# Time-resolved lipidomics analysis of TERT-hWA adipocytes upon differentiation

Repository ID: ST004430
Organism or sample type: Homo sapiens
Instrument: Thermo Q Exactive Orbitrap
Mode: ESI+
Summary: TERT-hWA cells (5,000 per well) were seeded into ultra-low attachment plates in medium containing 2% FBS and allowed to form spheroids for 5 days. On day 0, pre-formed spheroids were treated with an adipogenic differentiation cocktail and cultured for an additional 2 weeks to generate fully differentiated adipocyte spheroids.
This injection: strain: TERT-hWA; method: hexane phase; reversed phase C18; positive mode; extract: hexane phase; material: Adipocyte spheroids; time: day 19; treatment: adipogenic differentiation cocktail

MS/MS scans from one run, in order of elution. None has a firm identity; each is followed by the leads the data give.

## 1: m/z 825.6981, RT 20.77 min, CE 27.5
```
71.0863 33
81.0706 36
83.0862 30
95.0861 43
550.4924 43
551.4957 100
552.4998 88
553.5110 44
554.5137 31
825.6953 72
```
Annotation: Tentative composition C51H94NaO6+. This scan alone may not settle the call. The spectrum may be mixed.
Peaks:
  71.0863 = C5H11+
  81.0706 = C6H9+
  83.0862 = C6H11+
  95.0861 = C7H11+
  825.6953 = precursor

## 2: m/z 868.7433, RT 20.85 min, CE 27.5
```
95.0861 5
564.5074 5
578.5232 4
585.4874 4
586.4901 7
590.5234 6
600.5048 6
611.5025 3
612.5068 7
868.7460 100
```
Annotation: Tentative composition C54H100NaO6+. The selected precursor is its M+1 isotope peak.

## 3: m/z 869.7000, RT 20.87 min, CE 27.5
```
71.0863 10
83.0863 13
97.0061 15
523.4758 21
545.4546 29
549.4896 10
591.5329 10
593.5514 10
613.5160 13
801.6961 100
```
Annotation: Composition C53H98KO6+; not identified further. Another ion of the same compound would help confirm this.

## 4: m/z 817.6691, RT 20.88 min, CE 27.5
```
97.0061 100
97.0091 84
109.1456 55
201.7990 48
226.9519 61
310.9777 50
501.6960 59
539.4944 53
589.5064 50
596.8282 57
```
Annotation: Composition C49H94KO6+; not identified further. Another ion of the same compound would help confirm this. Much of the strong signal is not assigned to this ion.

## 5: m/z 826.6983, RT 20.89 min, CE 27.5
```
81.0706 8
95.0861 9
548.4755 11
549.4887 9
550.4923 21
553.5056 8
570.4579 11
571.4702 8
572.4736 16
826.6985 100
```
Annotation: Composition C51H94NaO6+; not identified further. The selected precursor is its M+1 isotope peak.

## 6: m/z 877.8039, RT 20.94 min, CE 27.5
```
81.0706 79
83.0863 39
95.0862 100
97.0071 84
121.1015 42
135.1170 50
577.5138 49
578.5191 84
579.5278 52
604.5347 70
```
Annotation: By mass alone: 135.1170 C10H15+, 121.1015 C9H13+, 95.0862 C7H11+, 83.0863 C6H11+, 81.0706 C6H9+. No confident formula. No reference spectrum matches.

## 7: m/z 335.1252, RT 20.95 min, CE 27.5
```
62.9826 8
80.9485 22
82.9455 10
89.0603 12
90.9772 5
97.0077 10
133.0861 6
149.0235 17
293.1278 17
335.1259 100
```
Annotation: Composition C19H20NaO4+; not identified further. Another ion of the same compound would help confirm this.

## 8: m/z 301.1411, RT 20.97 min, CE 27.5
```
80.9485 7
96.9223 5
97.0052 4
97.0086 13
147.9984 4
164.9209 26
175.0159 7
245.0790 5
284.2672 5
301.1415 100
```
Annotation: Tentative composition C16H22NaO4+. This scan alone may not settle the call.

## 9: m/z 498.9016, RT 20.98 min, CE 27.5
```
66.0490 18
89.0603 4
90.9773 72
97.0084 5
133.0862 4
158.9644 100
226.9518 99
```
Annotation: Reads as salt cluster ion (C7H3O10F6Na6+).

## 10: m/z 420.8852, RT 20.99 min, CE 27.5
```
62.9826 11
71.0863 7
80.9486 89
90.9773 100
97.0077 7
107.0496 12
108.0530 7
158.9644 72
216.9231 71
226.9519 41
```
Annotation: Reads as inorganic or metal-containing ion.

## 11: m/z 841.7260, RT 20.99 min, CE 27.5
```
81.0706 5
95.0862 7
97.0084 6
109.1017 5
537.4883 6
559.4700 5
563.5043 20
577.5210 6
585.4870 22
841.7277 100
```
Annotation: Likely formula C52H98O6 ([M+Na]+, ion C52H98NaO6+). Class: Glycerolipids.
Peaks:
  81.0706 = C6H9+
  95.0862 = C7H11+
  109.1017 = C8H13+
  559.4700 = C34H64NaO4+
  577.5210 = C37H69O4+
  585.4870 = C36H66NaO4+
  841.7277 = precursor

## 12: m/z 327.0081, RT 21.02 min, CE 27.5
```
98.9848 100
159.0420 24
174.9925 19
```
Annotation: Tentative composition C9H19Cl3O4P+.

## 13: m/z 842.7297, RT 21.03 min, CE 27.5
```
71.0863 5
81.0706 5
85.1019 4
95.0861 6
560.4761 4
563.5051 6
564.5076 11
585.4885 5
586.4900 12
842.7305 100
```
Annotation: Composition C52H98NaO6+; not identified further. Class: Glycerolipids. The selected precursor is its M+1 isotope peak.

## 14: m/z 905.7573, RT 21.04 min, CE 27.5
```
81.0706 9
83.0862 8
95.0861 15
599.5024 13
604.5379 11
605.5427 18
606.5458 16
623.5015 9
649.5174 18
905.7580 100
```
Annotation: Likely formula C57H102O6 ([M+Na]+, ion C57H102NaO6+). This scan alone may not settle the call.
Peaks:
  81.0706 = C6H9+
  83.0862 = C6H11+
  95.0861 = C7H11+
  599.5024 = C37H68NaO4+
  623.5015 = C39H68NaO4+
  649.5174 = C41H70NaO4+
  905.7580 = precursor

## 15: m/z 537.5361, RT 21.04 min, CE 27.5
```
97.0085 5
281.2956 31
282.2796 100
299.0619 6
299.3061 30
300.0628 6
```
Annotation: Likely N-[2-(hexadecanoylamino)ethyl]hexadecanamide, CCCCCCCCCCCCCCCC(=O)NCCNC(=O)CCCCCCCCCCCCCCC or a close isomer (C34H68N2O2, [M+H]+). Class: Fatty Acyls.
Peaks:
  281.2956 = C18H37N2+
  282.2796 = C18H36NO+
  299.3061 = C18H39N2O+
Structure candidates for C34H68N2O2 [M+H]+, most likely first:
  N-[2-(hexadecanoylamino)ethyl]hexadecanamide, CCCCCCCCCCCCCCCC(=O)NCCNC(=O)CCCCCCCCCCCCCCC: 0.72
  2-hexyl-N-[2-(2-hexyldecanoylamino)ethyl]decanamide, CCCCCCCCC(CCCCCC)C(=O)NCCNC(=O)C(CCCCCC)CCCCCCCC: 0.04
  something else: 0.24

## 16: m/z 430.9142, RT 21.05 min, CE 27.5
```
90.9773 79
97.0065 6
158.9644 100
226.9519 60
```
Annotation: Reads as salt cluster ion (C6H6O12Na7+).

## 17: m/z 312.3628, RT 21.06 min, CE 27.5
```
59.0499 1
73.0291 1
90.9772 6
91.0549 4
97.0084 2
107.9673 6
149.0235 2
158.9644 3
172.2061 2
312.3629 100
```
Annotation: By mass alone: 172.2061 C11H26N+, 91.0549 C7H7+, 73.0291 C3H5O2+. Possible markers: 91.0549 (benzyl or tropylium). No confident formula. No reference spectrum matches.

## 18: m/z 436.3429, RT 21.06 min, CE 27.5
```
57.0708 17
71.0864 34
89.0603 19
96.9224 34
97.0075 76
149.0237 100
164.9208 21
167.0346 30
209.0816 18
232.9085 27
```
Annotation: Likely formula C26H42O4 ([M+NH4]+, ion C26H46NO4+).
Peaks:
  57.0708 = C4H9+
  71.0864 = C5H11+
  149.0237 = C8H5O3+
  167.0346 = C8H7O4+
  209.0816 = C11H13O4+
Structure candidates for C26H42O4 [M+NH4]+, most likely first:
  Diisononyl phthalate, CC(C)CCCCCCOC(=O)c1ccccc1C(=O)OCCCCCCC(C)C: 0.26
  3-O-pentadecyl 1-O-propyl benzene-1,3-dicarboxylate, CCCCCCCCCCCCCCCOC(=O)c1cccc(C(=O)OCCC)c1: 0.06
  Dinonyl phthalate, CCCCCCCCCOC(=O)c1ccccc1C(=O)OCCCCCCCCC: 0.04
  bis(2-ethylheptyl) benzene-1,2-dicarboxylate, CCCCCC(CC)COC(=O)c1ccccc1C(=O)OCC(CC)CCCCC: 0.04
  something else: 0.60

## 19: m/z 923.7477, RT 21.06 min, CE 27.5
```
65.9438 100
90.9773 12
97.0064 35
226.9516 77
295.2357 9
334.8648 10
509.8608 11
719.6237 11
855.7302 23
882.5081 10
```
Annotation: Composition C57H104KO6+; not identified further. Another ion of the same compound would help confirm this. Much of the strong signal is not assigned to this ion.

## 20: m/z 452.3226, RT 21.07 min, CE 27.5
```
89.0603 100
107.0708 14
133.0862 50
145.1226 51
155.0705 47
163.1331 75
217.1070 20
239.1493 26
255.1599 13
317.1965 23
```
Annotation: Likely Bis[2-(2-butoxyethoxy)ethyl] hexandioate, CCCCOCCOCCOC(=O)CCCCC(=O)OCCOCCOCCCC (C22H42O8, [M+NH4]+).
Peaks:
  89.0603 = C4H9O2+
  107.0708 = C4H11O3+
  133.0862 = C6H13O3+
  145.1226 = C8H17O2+ (*CCOCCOCCCC)
  155.0705 = C8H11O3+
  163.1331 = C8H19O3+ (*OCCOCCOCCCC)
  217.1070 = C10H17O5+
  239.1493 = C10H23O6+
Structure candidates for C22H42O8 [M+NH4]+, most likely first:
  Bis[2-(2-butoxyethoxy)ethyl] hexandioate, CCCCOCCOCCOC(=O)CCCCC(=O)OCCOCCOCCCC: 0.72
  something else: 0.28

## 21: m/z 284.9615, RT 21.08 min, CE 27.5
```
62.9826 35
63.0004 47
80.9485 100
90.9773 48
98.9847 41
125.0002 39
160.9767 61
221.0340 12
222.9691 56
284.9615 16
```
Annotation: [M+H]+ of C6H12Cl3O4P: Tris(2-chloroethyl) phosphate, O=P(OCCCl)(OCCCl)OCCCl. The spectrum may be mixed.

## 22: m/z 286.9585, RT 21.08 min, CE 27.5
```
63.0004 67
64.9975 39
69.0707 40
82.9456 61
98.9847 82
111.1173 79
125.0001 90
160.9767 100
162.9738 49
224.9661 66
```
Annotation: Composition C6H13Cl3O4P+; not identified further. The selected precursor is its M+2 isotope peak. The spectrum may be mixed.

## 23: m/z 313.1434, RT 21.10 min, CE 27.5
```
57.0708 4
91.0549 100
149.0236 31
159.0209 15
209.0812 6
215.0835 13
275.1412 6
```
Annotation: Likely Benzyl butyl phthalate, CCCCOC(=O)c1ccccc1C(=O)OCc1ccccc1 or a close isomer (C19H20O4, [M+H]+).
Peaks:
  57.0708 = C4H9+
  91.0549 = C7H7+
  149.0236 = C8H5O3+
  209.0812 = C11H13O4+
Structure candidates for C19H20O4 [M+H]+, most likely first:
  Benzyl butyl phthalate, CCCCOC(=O)c1ccccc1C(=O)OCc1ccccc1: 0.83
  something else: 0.17

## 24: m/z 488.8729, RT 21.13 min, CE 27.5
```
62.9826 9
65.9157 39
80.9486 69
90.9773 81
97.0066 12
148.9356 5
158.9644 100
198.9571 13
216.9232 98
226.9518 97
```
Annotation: Reads as inorganic or metal-containing ion.

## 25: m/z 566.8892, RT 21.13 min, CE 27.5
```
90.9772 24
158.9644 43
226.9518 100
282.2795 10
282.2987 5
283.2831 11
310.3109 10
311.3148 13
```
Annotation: Reads as salt cluster ion (C8O8F12Na5+).

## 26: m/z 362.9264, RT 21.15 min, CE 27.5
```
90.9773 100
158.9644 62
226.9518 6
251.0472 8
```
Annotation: Reads as salt cluster ion (C5H5O10Na6+).

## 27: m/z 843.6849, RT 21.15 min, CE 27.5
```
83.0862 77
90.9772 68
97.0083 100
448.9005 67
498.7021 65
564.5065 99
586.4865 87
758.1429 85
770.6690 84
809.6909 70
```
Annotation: Composition C51H96KO6+; not identified further. Another ion of the same compound would help confirm this.

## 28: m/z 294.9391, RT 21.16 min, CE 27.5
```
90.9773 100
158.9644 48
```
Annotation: Reads as inorganic or metal-containing ion.

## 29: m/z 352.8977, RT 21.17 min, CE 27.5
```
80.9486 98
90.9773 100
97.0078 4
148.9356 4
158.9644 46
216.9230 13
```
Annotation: Reads as inorganic or metal-containing ion.

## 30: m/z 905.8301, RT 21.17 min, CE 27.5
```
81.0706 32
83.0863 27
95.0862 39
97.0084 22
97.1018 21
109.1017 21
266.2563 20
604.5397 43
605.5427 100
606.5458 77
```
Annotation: Composition C56H109N2O6+; not identified further. Another ion of the same compound would help confirm this.
Peaks:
  81.0706 = C6H9+
  83.0863 = C6H11+
  95.0862 = C7H11+
  97.1018 = C7H13+
  109.1017 = C8H13+
  606.5458 = C38H72NO4+
